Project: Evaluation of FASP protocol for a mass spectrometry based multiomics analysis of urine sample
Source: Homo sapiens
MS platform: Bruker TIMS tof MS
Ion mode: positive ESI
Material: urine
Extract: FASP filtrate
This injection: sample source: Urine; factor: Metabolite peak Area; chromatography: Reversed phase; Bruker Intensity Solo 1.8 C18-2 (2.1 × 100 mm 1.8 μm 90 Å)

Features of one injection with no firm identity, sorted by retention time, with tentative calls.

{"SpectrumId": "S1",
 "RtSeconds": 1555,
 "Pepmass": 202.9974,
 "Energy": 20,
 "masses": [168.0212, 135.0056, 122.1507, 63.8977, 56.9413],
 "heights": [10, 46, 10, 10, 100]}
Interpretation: Reads as inorganic or metal-containing ion. This scan alone may not settle the call.

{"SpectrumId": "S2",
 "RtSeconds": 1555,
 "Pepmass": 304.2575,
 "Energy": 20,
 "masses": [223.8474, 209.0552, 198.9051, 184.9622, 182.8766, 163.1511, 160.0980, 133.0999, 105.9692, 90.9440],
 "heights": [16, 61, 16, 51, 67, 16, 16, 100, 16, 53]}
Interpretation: Best ion formula, uncertain: C18H35NNaO+. This ion alone may not settle the call. Some main peaks are unassigned, so the spectrum may be mixed.

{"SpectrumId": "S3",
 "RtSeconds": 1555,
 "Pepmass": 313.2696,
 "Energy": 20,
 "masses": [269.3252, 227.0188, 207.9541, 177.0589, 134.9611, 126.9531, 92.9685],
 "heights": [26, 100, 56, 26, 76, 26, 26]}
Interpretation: Best ion formula, uncertain: C19H37O3+. This scan alone may not settle the call. Some main peaks are unassigned, so the spectrum may be mixed.

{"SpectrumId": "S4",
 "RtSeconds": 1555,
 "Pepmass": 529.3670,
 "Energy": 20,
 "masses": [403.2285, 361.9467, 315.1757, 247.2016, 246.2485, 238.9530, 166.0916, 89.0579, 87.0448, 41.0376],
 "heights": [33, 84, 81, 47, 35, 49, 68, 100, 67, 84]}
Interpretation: Low-mass fragments fit 89.0579 C4H9O2+, 87.0448 C4H7O2+, 41.0376 C3H5+. Commonly read as 89.0579 (polyethylene glycol unit), though other structures fit.

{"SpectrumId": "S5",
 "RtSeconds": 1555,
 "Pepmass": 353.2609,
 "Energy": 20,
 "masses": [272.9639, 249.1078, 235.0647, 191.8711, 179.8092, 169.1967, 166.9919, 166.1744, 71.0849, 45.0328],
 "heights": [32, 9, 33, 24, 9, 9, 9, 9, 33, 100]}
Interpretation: Low-mass fragments fit 71.0849 C5H11+, 45.0328 C2H5O+.

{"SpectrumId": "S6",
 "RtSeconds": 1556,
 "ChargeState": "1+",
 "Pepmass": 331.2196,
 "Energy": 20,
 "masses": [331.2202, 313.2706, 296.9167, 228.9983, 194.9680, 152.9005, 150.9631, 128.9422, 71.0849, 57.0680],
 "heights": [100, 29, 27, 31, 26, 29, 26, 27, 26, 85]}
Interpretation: Best ion formula, uncertain: C16H31N2O5+. This spectrum alone may not be enough to confirm it. Some main peaks are unassigned, so the spectrum may be mixed.

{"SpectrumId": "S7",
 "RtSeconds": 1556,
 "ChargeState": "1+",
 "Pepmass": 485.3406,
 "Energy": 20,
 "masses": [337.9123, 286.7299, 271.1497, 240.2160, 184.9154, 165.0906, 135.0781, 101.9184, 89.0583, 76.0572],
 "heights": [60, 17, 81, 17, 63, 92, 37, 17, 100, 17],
 "ion": ["", "", "C14H23O5+", "", "", "C10H13O2+", "C9H11O+", "", "", ""]}
Interpretation: Best ion formula, uncertain: C27H49O7+. This scan alone may not settle the call.
Structure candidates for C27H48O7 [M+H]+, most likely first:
  CCCCCCCCCc1ccc(OCCOCCOCCOCCOCCOCCO)cc1: 0.29
  CCCCCCCCCc1ccccc1OCCOCCOCCOCCOCCOCCO: 0.05
  other: 0.66

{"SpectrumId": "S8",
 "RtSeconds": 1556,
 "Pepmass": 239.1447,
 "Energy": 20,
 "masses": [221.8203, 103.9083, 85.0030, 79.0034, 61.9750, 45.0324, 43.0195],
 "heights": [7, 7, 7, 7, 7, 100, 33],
 "ion": ["", "", "", "CH3O4+", "", "C2H5O+", "C2H3O+"]}
Interpretation: C10H23O6+; most likely C10H22O6 as [M+H]+. No structure assigned. This scan alone may not settle the call.
Structure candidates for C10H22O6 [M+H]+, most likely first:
  pentaethylene glycol, OCCOCCOCCOCCOCCO: 0.25
  other: 0.75

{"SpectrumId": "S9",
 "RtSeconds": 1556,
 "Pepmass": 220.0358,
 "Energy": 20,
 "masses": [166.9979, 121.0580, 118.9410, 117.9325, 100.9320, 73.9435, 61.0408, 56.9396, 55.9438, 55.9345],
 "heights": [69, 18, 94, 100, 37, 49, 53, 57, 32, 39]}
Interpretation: Reads as inorganic or metal-containing ion.

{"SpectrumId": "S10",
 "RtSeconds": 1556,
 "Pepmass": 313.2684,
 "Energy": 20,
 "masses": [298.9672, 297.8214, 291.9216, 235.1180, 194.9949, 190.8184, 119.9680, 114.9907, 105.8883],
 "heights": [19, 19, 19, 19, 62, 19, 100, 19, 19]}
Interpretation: Best ion formula, uncertain: C19H37O3+. This scan alone may not settle the call. Some main peaks are unassigned, so the spectrum may be mixed.

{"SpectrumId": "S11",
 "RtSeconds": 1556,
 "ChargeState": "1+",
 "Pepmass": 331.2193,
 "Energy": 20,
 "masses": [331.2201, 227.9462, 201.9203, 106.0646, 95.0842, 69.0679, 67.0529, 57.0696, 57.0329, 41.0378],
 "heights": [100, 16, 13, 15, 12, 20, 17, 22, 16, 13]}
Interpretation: Low-mass fragments fit 69.0679 C5H9+, 57.0696 C4H9+, 57.0329 C3H5O+, 41.0378 C3H5+. Tentative formulas, best first: C16H31N2O5+, score 0.45.

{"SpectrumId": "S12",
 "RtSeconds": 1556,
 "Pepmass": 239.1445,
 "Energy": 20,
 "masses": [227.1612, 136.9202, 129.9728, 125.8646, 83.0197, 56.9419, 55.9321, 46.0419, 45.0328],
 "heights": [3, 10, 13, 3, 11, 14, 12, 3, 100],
 "ion": ["", "", "", "", "", "", "", "", "C2H5O+"]}
Interpretation: C10H23O6+; most likely C10H22O6 as [M+H]+. No structure assigned. This scan alone may not settle the call. The spectrum may be mixed.
Structure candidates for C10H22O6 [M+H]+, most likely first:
  pentaethylene glycol, OCCOCCOCCOCCOCCO: 0.27
  other: 0.73

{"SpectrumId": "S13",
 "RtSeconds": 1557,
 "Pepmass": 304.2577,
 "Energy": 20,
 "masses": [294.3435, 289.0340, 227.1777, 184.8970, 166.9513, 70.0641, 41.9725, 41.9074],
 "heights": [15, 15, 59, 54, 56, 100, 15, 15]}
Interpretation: Best ion formula, uncertain: C18H35NNaO+. This ion alone may not settle the call. Some main peaks are unassigned, so the spectrum may be mixed.

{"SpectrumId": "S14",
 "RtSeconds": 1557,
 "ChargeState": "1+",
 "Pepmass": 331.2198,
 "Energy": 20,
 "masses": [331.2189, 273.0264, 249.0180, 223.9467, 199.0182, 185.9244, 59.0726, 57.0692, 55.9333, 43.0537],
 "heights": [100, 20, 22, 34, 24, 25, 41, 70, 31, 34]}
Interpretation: Low-mass fragments fit 57.0692 C4H9+, 43.0537 C3H7+.

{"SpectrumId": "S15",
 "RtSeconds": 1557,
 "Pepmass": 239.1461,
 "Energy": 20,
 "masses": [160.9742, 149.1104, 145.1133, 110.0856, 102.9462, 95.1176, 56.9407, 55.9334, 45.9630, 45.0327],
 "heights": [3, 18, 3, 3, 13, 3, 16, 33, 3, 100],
 "ion": ["", "", "", "", "", "", "", "", "", "C2H5O+"]}
Interpretation: C10H23O6+; most likely C10H22O6 as [M+H]+. No structure assigned. This scan alone may not settle the call.
Structure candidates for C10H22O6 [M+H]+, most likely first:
  pentaethylene glycol, OCCOCCOCCOCCOCCO: 0.27
  other: 0.73

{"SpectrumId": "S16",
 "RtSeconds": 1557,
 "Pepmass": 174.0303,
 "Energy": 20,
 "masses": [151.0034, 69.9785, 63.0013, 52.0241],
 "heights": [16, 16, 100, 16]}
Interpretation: Reads as inorganic or metal-containing ion. This scan alone may not settle the call.

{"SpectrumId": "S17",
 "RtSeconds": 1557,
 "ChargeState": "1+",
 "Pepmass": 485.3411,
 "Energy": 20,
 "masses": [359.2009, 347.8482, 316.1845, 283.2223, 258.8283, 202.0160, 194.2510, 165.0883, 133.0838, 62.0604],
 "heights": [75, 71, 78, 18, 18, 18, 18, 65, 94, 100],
 "ion": ["C18H31O7+", "", "", "C17H31O3+", "", "", "", "C10H13O2+", "", ""]}
Interpretation: Best ion formula, uncertain: C27H49O7+. This scan alone may not settle the call.
Structure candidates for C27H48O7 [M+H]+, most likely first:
  CCCCCCCCCc1ccc(OCCOCCOCCOCCOCCOCCO)cc1: 0.29
  CCCCCCCCCc1ccccc1OCCOCCOCCOCCOCCOCCO: 0.05
  other: 0.66

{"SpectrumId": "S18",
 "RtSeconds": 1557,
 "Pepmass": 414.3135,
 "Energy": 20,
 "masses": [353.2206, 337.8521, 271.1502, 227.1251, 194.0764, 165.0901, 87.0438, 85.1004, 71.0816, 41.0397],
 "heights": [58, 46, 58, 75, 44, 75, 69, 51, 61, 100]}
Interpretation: Low-mass fragments fit 87.0438 C4H7O2+, 85.1004 C6H13+, 41.0397 C3H5+.

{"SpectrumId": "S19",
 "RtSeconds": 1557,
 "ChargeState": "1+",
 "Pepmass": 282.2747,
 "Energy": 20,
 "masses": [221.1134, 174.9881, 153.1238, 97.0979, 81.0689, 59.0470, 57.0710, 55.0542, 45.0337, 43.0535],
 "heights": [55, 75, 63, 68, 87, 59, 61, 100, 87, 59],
 "ion": ["", "", "", "", "C6H9+", "C3H7O+", "C4H9+", "C4H7+", "C2H5O+", "C3H7+"]}
Interpretation: Best ion formula, uncertain: C18H36NO+. This scan alone may not settle the call.

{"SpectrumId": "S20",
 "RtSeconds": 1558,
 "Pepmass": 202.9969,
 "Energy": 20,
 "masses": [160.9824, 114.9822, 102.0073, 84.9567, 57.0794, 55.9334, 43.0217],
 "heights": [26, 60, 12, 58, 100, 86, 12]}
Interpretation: Reads as inorganic or metal-containing ion. This scan alone may not settle the call.

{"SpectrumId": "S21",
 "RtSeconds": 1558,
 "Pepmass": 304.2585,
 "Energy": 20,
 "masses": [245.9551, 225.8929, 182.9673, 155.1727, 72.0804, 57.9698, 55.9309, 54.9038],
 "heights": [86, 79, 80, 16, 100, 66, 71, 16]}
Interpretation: Best ion formula, uncertain: C18H35NNaO+. This ion alone may not settle the call. Some main peaks are unassigned, so the spectrum may be mixed.

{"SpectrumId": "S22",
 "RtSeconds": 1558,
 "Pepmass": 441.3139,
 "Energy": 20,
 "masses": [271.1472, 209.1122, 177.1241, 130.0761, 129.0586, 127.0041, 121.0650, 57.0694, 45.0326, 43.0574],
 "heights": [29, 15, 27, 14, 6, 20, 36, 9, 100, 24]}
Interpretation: Low-mass fragments fit 57.0694 C4H9+, 45.0326 C2H5O+.

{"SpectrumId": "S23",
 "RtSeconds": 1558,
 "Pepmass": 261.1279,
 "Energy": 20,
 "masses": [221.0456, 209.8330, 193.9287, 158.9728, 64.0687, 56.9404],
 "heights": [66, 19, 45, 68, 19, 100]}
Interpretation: Best ion formula, uncertain: C10H22NaO6+. This ion alone may not settle the call. Some main peaks are unassigned, so the spectrum may be mixed.

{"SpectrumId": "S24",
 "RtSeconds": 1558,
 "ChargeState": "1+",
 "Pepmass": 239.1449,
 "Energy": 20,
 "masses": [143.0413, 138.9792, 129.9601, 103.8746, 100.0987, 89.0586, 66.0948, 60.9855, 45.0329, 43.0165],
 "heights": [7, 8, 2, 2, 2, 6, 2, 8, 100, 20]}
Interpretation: Low-mass fragments fit 45.0329 C2H5O+, 43.0165 C2H3O+.

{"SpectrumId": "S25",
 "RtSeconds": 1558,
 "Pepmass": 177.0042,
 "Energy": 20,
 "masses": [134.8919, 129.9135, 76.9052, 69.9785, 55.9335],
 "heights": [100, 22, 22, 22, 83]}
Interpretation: Reads as inorganic or metal-containing ion. The spectrum may be mixed.

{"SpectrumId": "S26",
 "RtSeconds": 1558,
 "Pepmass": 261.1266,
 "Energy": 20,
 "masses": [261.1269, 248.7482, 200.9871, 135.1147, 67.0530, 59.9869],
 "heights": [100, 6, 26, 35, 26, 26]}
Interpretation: C10H22NaO6+; most likely C10H22O6 as [M+Na]+. No structure assigned. This ion alone may not settle the call.

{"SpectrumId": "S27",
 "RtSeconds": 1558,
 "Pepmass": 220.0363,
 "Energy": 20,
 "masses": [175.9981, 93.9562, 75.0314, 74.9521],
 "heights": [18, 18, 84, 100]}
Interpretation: Reads as inorganic or metal-containing ion. This scan alone may not settle the call.

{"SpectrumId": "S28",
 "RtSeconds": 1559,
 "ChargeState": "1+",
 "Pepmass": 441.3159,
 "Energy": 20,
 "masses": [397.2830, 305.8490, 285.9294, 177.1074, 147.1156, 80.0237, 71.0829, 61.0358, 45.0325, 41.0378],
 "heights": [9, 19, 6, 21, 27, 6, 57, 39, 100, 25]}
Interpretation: Low-mass fragments fit 45.0325 C2H5O+, 41.0378 C3H5+.

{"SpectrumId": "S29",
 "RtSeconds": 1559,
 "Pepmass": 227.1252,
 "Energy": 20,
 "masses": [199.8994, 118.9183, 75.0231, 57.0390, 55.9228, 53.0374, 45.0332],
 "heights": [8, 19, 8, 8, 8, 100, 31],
 "ion": ["", "", "", "", "", "C4H5+", "C2H5O+"]}
Interpretation: Best ion formula, uncertain: C12H19O4+. This scan alone may not settle the call.
Structure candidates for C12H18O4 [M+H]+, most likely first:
  Dibutyl squarate, CCCCOc1c(OCCCC)c(=O)c1=O: 0.13
  other: 0.87

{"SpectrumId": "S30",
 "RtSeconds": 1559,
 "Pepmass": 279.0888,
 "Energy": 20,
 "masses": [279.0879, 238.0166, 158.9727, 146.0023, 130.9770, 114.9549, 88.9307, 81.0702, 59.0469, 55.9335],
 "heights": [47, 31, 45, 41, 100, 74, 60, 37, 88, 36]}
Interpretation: Low-mass fragments fit 81.0702 C6H9+.

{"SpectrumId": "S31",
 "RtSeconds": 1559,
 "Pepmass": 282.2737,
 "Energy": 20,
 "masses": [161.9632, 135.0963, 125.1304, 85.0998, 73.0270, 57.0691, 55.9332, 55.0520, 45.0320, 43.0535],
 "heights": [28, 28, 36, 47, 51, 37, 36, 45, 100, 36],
 "ion": ["", "", "C9H17+", "C6H13+", "", "C4H9+", "", "C4H7+", "C2H5O+", "C3H7+"]}
Interpretation: Best ion formula, uncertain: C18H36NO+. This scan alone may not settle the call.

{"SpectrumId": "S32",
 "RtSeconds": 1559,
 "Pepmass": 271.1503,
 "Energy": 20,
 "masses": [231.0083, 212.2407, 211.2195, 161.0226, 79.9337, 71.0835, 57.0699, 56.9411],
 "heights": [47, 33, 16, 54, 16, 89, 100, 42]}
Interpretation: Low-mass fragments fit 71.0835 C5H11+, 57.0699 C4H9+.

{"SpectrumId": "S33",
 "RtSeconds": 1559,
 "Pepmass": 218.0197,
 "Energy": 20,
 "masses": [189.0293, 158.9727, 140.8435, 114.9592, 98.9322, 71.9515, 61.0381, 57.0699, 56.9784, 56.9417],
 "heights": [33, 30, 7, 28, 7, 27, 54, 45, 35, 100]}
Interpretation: Reads as inorganic or metal-containing ion.

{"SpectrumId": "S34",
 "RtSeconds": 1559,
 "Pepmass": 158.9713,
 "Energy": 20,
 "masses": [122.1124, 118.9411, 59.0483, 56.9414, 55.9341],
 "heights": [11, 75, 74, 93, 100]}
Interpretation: Reads as inorganic or metal-containing ion. This scan alone may not settle the call.
